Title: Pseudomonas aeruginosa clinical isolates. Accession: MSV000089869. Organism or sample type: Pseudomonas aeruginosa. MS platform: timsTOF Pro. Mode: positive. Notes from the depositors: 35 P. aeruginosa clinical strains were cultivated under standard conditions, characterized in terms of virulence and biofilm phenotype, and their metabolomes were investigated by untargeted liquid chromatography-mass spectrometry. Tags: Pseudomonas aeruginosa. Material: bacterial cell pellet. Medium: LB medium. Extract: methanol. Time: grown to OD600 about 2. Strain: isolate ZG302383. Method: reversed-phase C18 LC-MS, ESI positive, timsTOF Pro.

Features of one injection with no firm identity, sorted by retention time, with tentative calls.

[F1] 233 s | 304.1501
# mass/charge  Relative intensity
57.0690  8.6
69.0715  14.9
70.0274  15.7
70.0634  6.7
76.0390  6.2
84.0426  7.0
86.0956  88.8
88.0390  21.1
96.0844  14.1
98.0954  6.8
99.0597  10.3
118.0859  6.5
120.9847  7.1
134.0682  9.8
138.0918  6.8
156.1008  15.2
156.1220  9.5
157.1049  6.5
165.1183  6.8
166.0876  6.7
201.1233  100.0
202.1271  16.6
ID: C12H22N3O6+; most likely C12H21N3O6 as [M+H]+. No structure assigned. This scan alone may not settle the call. Estimated probability 0.73.
Ranked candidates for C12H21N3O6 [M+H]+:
  Gly-Leu-Asp, CC(C)CC(NC(=O)CN)C(=O)NC(CC(=O)O)C(=O)O (0.25)
  Asp-Leu-Gly, CC(C)CC(NC(=O)C(N)CC(=O)O)C(=O)NCC(=O)O (0.06)
  Asp-Ile-Gly, CCC(C)C(NC(=O)C(N)CC(=O)O)C(=O)NCC(=O)O (0.04)
  Gly-Ile-Asp, CCC(C)C(NC(=O)CN)C(=O)NC(CC(=O)O)C(=O)O (0.03)
  not listed (0.62)
Peak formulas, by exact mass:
  201.1233 C9H17N2O3+ (loss of C3H5NO3)
  138.0918 C8H12NO+ (loss of C4H10N2O5)
  118.0859 C5H12NO2+ (loss of C7H10N2O4)
  88.0390 C3H6NO2+
  86.0956 C5H12N+
  76.0390 C2H6NO2+
  57.0690 C4H9+

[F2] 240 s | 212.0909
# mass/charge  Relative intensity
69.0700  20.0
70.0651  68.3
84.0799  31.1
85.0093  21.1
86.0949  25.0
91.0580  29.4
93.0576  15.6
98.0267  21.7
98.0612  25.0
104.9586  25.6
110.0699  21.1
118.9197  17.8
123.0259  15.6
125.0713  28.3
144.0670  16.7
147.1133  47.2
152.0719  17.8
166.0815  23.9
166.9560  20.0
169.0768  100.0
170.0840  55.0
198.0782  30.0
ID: By mass alone: 147.1133 C6H15N2O2+, 70.0651 C4H8N+, 69.0700 C5H9+. Commonly read as 70.0651 (proline immonium), though other structures fit.

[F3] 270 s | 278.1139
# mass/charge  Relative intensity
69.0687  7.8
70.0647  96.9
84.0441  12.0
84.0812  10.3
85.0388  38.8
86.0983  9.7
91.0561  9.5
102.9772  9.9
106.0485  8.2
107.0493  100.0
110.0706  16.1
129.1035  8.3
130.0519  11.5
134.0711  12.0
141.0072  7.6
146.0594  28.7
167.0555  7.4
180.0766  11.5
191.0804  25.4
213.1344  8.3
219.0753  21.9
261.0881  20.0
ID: Best ion formula, uncertain: C13H16N3O4+. Another ion of the same compound would help confirm this. Estimated probability 0.57.
Peak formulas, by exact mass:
  261.0881 C13H13N2O4+ (loss of NH3)
  180.0766 C8H10N3O2+ (loss of C5H6O2)
  146.0594 C9H8NO+ (loss of C4H8N2O3)
  134.0711 C7H8N3+ (loss of C6H8O4)
  130.0519 C8H6N2+•
  110.0706 C5H8N3+ (loss of C8H8O4)
  107.0493 C7H7O+ (loss of C6H9N3O3)
  85.0388 C3H5N2O+ (loss of C10H11NO3)
  84.0812 C5H10N+ (loss of C8H6N2O4)
  84.0441 C4H6NO+ (loss of C9H10N2O3)
  70.0647 C4H8N+

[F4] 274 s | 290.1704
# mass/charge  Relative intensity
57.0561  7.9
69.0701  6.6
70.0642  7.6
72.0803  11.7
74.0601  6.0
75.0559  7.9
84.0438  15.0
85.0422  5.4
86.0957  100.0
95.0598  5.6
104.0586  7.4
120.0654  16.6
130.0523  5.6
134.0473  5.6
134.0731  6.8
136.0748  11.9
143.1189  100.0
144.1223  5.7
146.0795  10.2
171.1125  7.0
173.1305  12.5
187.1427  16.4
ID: By mass alone: 120.0654 C4H10NO3+, 95.0598 C5H7N2+, 84.0438 C4H6NO+, 75.0559 C2H7N2O+, 74.0601 C3H8NO+, 72.0803 C4H10N+, 69.0701 C5H9+.

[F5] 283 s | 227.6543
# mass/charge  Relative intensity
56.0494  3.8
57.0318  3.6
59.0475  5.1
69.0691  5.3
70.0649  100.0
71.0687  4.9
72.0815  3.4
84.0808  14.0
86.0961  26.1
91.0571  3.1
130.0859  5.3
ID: Unknown.

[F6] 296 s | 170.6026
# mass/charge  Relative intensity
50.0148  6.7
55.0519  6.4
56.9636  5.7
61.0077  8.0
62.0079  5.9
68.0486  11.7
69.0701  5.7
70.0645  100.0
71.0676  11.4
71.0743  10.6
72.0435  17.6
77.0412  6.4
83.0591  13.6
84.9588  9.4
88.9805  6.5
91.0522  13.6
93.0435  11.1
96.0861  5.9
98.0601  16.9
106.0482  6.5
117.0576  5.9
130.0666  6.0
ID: Unassigned.

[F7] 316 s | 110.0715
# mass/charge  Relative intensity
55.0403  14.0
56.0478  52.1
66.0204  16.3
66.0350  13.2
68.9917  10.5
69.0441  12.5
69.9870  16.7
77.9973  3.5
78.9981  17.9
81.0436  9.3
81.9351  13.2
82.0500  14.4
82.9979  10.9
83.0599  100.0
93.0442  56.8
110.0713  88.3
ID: C5H8N3+; most likely C5H7N3 as [M+H]+. No structure assigned. This scan alone may not settle the call. Estimated probability 0.85.
Ranked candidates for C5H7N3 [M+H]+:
  2-(1H-imidazol-5-yl)ethenamine, NC=Cc1cnc[nH]1 (0.06)
  3,4-diaminopyridine, N=c1cc[nH]cc1N (0.04)
  not listed (0.90)
Peak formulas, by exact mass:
  110.0713 C5H8N3+ precursor
  93.0442 C5H5N2+ (loss of NH3)
  83.0599 C4H7N2+ (loss of HCN)
  69.0441 C3H5N2+ (loss of C2H3N)
  66.0204 C3H2N2+•

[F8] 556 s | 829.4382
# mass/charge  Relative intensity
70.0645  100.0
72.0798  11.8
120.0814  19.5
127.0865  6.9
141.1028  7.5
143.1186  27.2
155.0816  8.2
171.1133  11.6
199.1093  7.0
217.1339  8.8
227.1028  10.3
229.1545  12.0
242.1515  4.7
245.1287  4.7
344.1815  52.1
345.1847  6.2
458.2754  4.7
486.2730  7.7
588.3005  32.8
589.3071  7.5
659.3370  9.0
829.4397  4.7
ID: By mass alone: 171.1133 C8H15N2O2+, 155.0816 C7H11N2O2+, 143.1186 C7H15N2O+, 141.1028 C7H13N2O+, 120.0814 C8H10N+, 70.0645 C4H8N+. Commonly read as 120.0814 (phenylalanine immonium), 70.0645 (proline immonium), though other structures fit.
